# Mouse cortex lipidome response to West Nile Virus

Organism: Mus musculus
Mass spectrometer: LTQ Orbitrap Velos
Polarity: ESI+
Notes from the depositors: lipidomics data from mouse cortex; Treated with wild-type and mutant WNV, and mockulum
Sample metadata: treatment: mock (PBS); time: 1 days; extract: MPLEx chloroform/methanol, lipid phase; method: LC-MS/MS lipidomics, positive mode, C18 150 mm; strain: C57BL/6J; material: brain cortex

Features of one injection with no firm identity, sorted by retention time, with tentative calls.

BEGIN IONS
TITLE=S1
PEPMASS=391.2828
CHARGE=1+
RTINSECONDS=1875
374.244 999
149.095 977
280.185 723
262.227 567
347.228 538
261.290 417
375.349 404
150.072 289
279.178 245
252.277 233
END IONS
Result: Ion formula probably C24H39O4+. Some main peaks are unassigned, so the spectrum may be mixed.

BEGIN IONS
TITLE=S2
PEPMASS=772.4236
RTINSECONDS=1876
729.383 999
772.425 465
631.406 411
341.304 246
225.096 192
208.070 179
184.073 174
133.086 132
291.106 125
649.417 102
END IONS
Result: Precursor loses C2H8NO4P to 631.406. Fragments with one fitting formula: 133.086 C6H13O3+.

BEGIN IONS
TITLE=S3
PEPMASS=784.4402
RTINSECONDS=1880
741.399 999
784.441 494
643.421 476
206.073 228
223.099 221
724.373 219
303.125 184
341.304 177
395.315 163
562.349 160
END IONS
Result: Precursor loses C2H8NO4P to 643.421.

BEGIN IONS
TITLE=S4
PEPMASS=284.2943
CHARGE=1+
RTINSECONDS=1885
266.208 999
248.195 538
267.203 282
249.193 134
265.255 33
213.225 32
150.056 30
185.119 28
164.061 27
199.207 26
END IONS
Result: Ion formula probably C18H38NO+. Some main peaks are unassigned, so the spectrum may be mixed.

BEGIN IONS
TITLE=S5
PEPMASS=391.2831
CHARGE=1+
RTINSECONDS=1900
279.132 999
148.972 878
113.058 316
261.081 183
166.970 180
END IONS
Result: Ion formula probably C24H39O4+. This scan alone may not settle the call. Some main peaks are unassigned, so the spectrum may be mixed.

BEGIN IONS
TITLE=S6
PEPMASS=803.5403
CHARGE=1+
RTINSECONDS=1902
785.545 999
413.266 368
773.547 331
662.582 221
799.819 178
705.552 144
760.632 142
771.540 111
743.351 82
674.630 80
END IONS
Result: Ion formula probably C48H76NaO8+. This scan alone may not settle the call.

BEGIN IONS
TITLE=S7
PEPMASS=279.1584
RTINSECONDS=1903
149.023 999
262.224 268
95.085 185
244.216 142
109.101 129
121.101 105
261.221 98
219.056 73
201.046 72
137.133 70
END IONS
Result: Likely formula C16H22O4 ([M+H]+, ion C16H23O4+).
Peaks: 149.023 C8H5O3+; 121.101 C9H13+; 109.101 C8H13+; 95.085 C7H11+
Chance of each structure for C16H22O4 [M+H]+: Dibutyl phthalate, CCCCOC(=O)c1ccccc1C(=O)OCCCC, p=9%; Diisobutyl phthalate, CC(C)COC(=O)c1ccccc1C(=O)OCC(C)C, p=3%; none of these, p=88%

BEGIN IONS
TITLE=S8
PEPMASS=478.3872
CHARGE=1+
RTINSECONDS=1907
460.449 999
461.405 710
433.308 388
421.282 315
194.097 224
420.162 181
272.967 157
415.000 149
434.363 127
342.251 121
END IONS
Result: Ion formula probably C29H52NO4+. This scan alone may not settle the call.

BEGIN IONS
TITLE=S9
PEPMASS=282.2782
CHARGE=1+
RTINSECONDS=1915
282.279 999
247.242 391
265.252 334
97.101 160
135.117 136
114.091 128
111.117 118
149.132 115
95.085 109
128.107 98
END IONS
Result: A weak lead: FA 18:1 amide, C18H35NO, [M+H]+.
Peaks: 282.279 C18H36NO+ precursor; 265.252 C18H33O+ (loss of NH3); 247.242 C18H31+ (loss of H2O + NH3); 149.132 C11H17+; 135.117 C10H15+; 128.107 C7H14NO+; 114.091 C6H12NO+; 111.117 C8H15+; 97.101 C7H13+; 95.085 C7H11+

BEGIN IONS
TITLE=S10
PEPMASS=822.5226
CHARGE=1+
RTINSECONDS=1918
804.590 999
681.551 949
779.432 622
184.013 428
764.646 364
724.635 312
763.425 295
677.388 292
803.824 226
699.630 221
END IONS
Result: Ion formula probably C45H77NO10P+. This scan alone may not settle the call.

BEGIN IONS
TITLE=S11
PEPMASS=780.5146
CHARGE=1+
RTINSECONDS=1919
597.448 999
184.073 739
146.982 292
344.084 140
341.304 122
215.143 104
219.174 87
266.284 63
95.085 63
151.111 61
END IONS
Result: Ion formula probably C43H75NO9P+.
Peaks: 341.304 C21H41O3+; 266.284 C18H36N+; 219.174 C15H23O+; 215.143 C15H19O+; 184.073 C5H15NO4P+; 151.111 C10H15O+; 95.085 C7H11+

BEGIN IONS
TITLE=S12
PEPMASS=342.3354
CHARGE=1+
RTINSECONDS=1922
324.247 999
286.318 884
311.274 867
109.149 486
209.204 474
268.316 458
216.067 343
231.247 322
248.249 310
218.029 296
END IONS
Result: Ion formula probably C21H44NO2+. Some main peaks are unassigned, so the spectrum may be mixed.

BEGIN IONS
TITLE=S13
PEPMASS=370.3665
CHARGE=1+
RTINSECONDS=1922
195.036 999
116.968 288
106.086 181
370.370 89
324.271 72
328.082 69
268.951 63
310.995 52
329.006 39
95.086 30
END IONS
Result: Ion formula probably C23H48NO2+. This scan alone may not settle the call. Some main peaks are unassigned, so the spectrum may be mixed.

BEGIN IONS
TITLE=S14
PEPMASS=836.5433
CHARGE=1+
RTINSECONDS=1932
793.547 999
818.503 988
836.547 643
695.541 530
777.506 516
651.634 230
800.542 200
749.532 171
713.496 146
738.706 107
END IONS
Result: Ion formula C46H79NO10P+; adduct and structure open. This scan alone may not settle the call.

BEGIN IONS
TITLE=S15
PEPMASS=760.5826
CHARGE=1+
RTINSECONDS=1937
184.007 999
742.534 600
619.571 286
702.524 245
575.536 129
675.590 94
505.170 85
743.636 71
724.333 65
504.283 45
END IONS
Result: Ion formula C42H83NO8P+; adduct and structure open.

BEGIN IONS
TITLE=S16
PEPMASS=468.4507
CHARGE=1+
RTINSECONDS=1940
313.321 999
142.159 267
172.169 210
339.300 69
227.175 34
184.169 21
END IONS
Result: Ion formula probably C28H58N3O2+.
Peaks: 339.300 C20H39N2O2+; 313.321 C19H41N2O+; 172.169 C10H22NO+; 142.159 C9H20N+

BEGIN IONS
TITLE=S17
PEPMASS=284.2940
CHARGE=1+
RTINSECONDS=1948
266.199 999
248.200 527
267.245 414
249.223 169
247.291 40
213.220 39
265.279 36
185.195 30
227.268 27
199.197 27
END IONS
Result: Ion formula probably C18H38NO+. Some main peaks are unassigned, so the spectrum may be mixed.

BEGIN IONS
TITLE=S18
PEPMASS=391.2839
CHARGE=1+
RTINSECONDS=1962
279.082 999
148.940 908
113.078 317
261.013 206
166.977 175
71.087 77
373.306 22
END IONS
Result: Ion formula probably C24H39O4+. This scan alone may not settle the call. Some main peaks are unassigned, so the spectrum may be mixed.

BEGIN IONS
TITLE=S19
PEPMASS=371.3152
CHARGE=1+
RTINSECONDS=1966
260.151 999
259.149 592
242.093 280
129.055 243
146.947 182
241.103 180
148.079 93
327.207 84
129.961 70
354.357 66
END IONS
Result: Ion formula C22H43O4+; adduct and structure open. This scan alone may not settle the call. Some main peaks are unassigned, so the spectrum may be mixed.

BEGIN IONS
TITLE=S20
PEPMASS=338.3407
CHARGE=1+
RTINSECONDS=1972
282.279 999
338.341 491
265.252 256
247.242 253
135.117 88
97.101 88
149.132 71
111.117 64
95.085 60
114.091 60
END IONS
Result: Likely formula C22H43NO ([M+H]+, ion C22H44NO+).
Peaks: 338.341 C22H44NO+ precursor; 282.279 C18H36NO+ (loss of C4H8); 265.252 C18H33O+ (loss of C4H11N); 149.132 C11H17+; 135.117 C10H15+; 114.091 C6H12NO+; 111.117 C8H15+; 97.101 C7H13+; 95.085 C7H11+
Chance of each structure for C22H43NO [M+H]+: N-tert-butyloctadec-9-enamide, CCCCCCCCC=CCCCCCCCC(=O)NC(C)(C)C, p=12%; none of these, p=88%

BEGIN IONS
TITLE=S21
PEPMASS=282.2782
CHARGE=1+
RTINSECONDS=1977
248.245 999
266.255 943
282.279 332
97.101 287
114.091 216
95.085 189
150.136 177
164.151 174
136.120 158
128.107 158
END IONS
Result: Ion formula C18H36NO+; adduct and structure open. Some main peaks are unassigned, so the spectrum may be mixed.

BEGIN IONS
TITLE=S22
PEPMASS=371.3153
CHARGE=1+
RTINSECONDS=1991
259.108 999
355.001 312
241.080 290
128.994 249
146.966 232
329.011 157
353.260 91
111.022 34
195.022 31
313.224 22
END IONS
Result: Ion formula C22H43O4+; adduct and structure open. This scan alone may not settle the call. Some main peaks are unassigned, so the spectrum may be mixed.

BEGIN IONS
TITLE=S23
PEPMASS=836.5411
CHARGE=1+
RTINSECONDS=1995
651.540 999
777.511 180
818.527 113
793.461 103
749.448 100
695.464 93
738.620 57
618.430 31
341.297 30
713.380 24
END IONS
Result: Ion formula probably C46H79NO10P+.

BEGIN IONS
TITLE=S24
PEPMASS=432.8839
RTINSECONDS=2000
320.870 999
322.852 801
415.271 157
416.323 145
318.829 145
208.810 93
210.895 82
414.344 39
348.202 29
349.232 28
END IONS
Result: Likely inorganic or metal-containing ion. This scan alone may not settle the call.

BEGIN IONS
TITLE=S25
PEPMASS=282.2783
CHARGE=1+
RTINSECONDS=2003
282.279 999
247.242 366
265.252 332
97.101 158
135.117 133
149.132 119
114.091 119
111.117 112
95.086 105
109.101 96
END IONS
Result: A weak lead: FA 18:1 amide, C18H35NO, [M+H]+.
Peaks: 282.279 C18H36NO+ precursor; 265.252 C18H33O+ (loss of NH3); 247.242 C18H31+ (loss of H2O + NH3); 149.132 C11H17+; 135.117 C10H15+; 114.091 C6H12NO+; 111.117 C8H15+; 109.101 C8H13+; 97.101 C7H13+; 95.086 C7H11+

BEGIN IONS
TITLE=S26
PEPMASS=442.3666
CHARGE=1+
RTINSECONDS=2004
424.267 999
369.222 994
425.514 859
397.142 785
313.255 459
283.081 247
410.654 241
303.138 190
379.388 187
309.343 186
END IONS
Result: Ion formula probably C29H48NO2+. This scan alone may not settle the call. Some main peaks are unassigned, so the spectrum may be mixed.

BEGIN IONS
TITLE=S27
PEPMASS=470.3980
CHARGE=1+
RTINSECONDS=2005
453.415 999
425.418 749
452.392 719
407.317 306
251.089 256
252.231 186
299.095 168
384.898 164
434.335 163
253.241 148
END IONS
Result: Ion formula probably C31H52NO2+. This scan alone may not settle the call.

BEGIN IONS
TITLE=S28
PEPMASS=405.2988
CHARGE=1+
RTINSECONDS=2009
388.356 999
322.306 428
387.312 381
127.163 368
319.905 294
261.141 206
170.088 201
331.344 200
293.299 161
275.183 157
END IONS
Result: Ion formula probably C25H41O4+. This scan alone may not settle the call. Some main peaks are unassigned, so the spectrum may be mixed.

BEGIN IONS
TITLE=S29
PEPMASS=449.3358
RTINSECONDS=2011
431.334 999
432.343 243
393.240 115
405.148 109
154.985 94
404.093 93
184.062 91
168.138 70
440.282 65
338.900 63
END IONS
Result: Ion formula probably C26H45N2O4+. Some main peaks are unassigned, so the spectrum may be mixed.

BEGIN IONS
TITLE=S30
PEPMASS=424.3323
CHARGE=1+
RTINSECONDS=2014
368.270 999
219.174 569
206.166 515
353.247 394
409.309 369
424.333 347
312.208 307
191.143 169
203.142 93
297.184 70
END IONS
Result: Precursor loses C4H8 to 368.270. Tentative formulas, best first: C25H47NO2P+ (100% of fragment height); C27H42N3O+ (100% of fragment height).

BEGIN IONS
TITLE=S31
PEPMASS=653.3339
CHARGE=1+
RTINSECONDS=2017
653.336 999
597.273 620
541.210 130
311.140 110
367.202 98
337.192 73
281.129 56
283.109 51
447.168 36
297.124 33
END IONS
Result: Precursor loses C4H8 to 597.273. Tentative formulas, best first: C34H55O8P2+ (100% of fragment height). If right, neutral C34H54O8P2, [M+H]+. Assuming C34H55O8P2+: fragment formulas: 597.273 C30H47O8P2+, 541.210 C26H39O8P2+, 447.168 C20H33O7P2+, 367.202 C20H32O4P+, 337.192 C19H30O3P+, 311.140 C16H24O4P+, 297.124 C15H22O4P+, 283.109 C14H20O4P+, 281.129 C15H22O3P+.

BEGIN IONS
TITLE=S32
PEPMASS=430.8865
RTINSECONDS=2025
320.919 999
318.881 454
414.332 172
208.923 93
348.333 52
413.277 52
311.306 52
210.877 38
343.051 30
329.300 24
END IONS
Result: Likely inorganic or metal-containing ion.

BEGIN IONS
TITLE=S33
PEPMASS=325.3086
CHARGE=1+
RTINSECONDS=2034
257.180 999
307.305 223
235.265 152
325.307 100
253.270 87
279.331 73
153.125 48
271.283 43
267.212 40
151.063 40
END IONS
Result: Ion formula probably C21H41O2+. This scan alone may not settle the call. Some main peaks are unassigned, so the spectrum may be mixed.

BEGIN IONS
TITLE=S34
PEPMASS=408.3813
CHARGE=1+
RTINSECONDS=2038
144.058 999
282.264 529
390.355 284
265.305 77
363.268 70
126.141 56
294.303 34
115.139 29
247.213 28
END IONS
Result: Ion formula C26H50NO2+; adduct and structure open. This scan alone may not settle the call.
